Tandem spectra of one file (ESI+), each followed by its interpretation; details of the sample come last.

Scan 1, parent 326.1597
'70.0653','4' (C4H8N+)
'81.0334','4' (C5H5O+)
'81.0699','7' (C6H9+)
'84.0809','8' (C5H10N+)
'96.0445','14' (C5H6NO+)
'121.0649','4'
'123.0439','9' (C7H7O2+)
'123.0549','5'
'123.1171','9' (C9H15+)
'130.0652','4'
'133.0286','11' (C8H5O2+)
'137.0601','7' (C8H9O2+)
'139.0727','7'
'151.0727','15'
'163.0736','4'
'165.0905','6' (C10H13O2+)
'183.0654','100' (C9H11O4+)
'183.1006','10'
'184.0702','7'
'184.1329','5' (C10H18NO2+)
'202.1078','5' (C9H16NO4+)
'257.0463','4'
'265.0847','3'
'281.1018','52' (C14H17O6+ loss of C2H7N)
'282.1062','4'
'285.0409','6'
'285.0660','4'
'285.1134','5'
'293.0803','5'
'293.1723','4'
'307.0956','4'
'326.1611','5' (C16H24NO6+ (precursor))
Result: Ion formula probably C16H24NO6+. (p = 0.53). Elutes at 3.3 min.

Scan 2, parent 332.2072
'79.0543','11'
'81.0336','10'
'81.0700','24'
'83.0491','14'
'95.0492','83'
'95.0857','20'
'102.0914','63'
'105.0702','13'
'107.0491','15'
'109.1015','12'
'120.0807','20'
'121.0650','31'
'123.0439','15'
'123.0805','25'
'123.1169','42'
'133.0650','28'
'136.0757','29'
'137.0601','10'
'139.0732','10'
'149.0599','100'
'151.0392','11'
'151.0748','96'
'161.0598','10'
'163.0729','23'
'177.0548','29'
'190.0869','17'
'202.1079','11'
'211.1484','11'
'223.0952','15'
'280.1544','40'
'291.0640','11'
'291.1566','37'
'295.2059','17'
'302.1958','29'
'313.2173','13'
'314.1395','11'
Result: Mass differences fit CH2O to 302.1958. Fragments with one fitting formula: 123.1169 C9H15+, 123.0805 C8H11O+, 123.0439 C7H7O2+, 121.0650 C8H9O+, 120.0807 C8H10N+, 109.1015 C8H13+, 107.0491 C7H7O+, 105.0702 C8H9+, 102.0914 C5H12NO+, 95.0857 C7H11+, 95.0492 C6H7O+, 83.0491 C5H7O+, 81.0700 C6H9+, 81.0336 C5H5O+, 79.0543 C6H7+. Elutes at 3.2 min.

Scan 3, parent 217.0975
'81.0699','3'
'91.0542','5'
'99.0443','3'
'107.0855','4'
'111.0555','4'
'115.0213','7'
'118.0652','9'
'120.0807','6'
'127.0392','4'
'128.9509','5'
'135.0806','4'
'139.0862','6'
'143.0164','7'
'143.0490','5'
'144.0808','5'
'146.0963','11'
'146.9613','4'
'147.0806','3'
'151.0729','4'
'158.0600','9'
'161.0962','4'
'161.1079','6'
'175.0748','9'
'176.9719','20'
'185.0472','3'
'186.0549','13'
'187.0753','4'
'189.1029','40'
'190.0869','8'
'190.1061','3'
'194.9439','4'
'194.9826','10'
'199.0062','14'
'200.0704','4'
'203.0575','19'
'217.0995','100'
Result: Mass differences fit NH3 to 200.0704, HCN to 190.0869, CO to 189.1029, CH5N to 186.0549. Fragments with one fitting formula: 161.1079 C10H13N2+, 146.0963 C10H12N+, 144.0808 C10H10N+, 139.0862 C7H11N2O+, 135.0806 C9H11O+, 120.0807 C8H10N+, 118.0652 C8H8N+, 111.0555 C5H7N2O+, 107.0855 C8H11+, 99.0443 C5H7O2+, 91.0542 C7H7+, 81.0699 C6H9+. Elutes at 3.2 min.

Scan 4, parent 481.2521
'84.0808','3'
'151.0726','4' (C7H12NaO2+)
'177.0884','100' (C9H14NaO2+)
'184.1697','20' (C11H22NO+)
'207.0991','89' (C10H16NaO3+)
'208.1021','5'
'253.1412','5' (C12H22NaO4+)
'283.1514','42' (C13H24NaO5+)
'284.1551','3'
'301.1621','8' (C13H26NaO6+)
Result: Ion formula probably C22H38N2NaO8+. This ion alone may not settle the call. (p = 0.75). Elutes at 3.2 min.

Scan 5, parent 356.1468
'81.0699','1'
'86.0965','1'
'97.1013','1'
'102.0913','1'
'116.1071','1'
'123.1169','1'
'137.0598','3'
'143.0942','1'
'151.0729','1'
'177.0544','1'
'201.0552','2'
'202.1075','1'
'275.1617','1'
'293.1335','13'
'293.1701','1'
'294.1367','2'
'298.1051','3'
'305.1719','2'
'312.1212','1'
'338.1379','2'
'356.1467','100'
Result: The ion is C18H23NNaO5+. This ion alone may not settle the call. Elutes at 3.3 min.

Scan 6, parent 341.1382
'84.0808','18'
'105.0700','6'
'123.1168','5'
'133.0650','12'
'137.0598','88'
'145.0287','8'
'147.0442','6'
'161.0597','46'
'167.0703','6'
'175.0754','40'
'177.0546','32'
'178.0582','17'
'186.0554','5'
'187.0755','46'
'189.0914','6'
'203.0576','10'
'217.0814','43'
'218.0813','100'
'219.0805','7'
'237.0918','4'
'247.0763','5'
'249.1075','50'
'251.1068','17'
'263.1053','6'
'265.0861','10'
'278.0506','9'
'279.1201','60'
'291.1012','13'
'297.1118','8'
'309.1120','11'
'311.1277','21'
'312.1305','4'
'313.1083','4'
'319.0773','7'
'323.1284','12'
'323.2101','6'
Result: Mass differences fit H2O to 323.1284, CH2O to 311.1277, CH4O to 309.1120. Fragments with one fitting formula: 137.0598 C8H9O2+, 105.0700 C8H9+, 84.0808 C5H10N+. Elutes at 3.3 min.

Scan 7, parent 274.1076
'81.0699','1' (C6H9+)
'123.1168','1'
'151.0729','1'
'151.0867','1'
'161.0599','1' (C10H9O2+)
'163.0730','1'
'202.1073','1'
'232.0974','1' (C13H14NO3+ loss of C2H2O)
'241.0881','1'
'242.0798','1'
'245.1290','1'
'255.0654','1'
'255.1115','1'
'256.0956','2'
'257.0804','3' (C15H13O4+ loss of NH3)
'257.1279','2'
'258.0522','1'
'259.0841','13' (C14H13NO4+•)
'260.0873','1'
'260.1160','1'
'274.1071','100' (C15H16NO4+ (precursor))
Result: Ion formula probably C15H16NO4+. (p = 0.65). Elutes at 3.3 min.

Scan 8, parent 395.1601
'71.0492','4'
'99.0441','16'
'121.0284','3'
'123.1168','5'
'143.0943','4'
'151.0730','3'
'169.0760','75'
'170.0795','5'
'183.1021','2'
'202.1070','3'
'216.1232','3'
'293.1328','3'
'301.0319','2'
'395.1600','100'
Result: Fragments with one fitting formula: 123.1168 C9H15+, 99.0441 C5H7O2+, 71.0492 C4H7O+. Elutes at 3.3 min.

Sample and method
Instrument: Q Exactive
Study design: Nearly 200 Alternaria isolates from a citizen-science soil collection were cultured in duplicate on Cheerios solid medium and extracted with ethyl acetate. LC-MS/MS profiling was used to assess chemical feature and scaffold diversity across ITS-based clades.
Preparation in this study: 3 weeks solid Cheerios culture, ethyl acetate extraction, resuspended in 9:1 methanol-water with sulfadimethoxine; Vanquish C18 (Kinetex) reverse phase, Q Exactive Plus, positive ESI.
This injection: material: fungal culture extract; time: 3 weeks; method: C18 reverse phase, positive ESI, Q Exactive; run type: medium control; extract: ethyl acetate
Title: Chemical and Genetic Fungal Diversity
Keywords: LCMS, ALTERNARIA
